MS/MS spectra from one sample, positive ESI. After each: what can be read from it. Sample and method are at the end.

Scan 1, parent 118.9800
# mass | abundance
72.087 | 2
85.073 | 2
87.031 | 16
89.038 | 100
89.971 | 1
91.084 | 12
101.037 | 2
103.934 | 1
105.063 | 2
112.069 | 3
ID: Reads as inorganic or metal-containing ion. This scan alone may not settle the call. (p = 0.78). Eluted at 11.9 min.

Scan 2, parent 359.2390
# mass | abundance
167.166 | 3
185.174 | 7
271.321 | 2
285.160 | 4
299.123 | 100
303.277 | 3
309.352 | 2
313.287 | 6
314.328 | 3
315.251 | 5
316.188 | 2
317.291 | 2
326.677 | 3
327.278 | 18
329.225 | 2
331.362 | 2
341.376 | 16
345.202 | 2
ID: Reads as siloxane background ion. This scan alone may not settle the call. (p = 0.93). Eluted at 11.9 min.

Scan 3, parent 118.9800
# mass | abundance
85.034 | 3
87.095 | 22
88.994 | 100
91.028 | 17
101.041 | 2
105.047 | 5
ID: Reads as inorganic or metal-containing ion. This scan alone may not settle the call. (p = 0.78). Eluted at 11.9 min.

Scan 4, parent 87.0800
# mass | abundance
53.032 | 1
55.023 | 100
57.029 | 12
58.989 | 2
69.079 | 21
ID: Ion formula probably C5H11O+. This scan alone may not settle the call. Much of the strong signal is not assigned to this ion. Eluted at 11.9 min.

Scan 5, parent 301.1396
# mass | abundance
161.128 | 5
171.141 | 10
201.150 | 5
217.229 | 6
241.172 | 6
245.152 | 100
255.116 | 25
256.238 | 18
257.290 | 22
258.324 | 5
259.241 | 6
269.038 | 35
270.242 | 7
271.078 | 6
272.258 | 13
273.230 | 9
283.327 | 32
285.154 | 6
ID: Ion formula probably C16H22NaO4+. This ion alone may not settle the call. Much of the strong signal is not assigned to this ion. Eluted at 11.9 min.

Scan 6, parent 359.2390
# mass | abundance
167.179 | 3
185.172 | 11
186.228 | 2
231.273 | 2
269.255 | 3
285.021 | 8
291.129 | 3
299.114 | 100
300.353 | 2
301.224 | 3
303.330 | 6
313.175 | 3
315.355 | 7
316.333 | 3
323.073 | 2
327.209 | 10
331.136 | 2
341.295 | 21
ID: Reads as siloxane background ion. This scan alone may not settle the call. (p = 0.93). Eluted at 11.9 min.

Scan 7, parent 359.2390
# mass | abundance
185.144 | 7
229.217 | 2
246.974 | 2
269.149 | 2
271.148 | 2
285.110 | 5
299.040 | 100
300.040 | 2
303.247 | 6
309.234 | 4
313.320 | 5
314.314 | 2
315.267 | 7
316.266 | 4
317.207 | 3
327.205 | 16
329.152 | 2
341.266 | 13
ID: Reads as siloxane background ion. This scan alone may not settle the call. (p = 0.92). Eluted at 11.9 min.

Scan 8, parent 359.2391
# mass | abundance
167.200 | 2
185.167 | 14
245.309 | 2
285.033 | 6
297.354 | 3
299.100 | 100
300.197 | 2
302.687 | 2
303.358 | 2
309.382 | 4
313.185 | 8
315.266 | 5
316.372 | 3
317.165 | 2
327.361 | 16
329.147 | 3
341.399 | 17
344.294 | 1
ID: Reads as siloxane background ion. This scan alone may not settle the call. (p = 0.93). Eluted at 11.9 min.

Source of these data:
Organism or sample type: Homo sapiens
Instrument: LTQ Orbitrap Velos (Thermo Scientific)
Material: maternal plasma
Data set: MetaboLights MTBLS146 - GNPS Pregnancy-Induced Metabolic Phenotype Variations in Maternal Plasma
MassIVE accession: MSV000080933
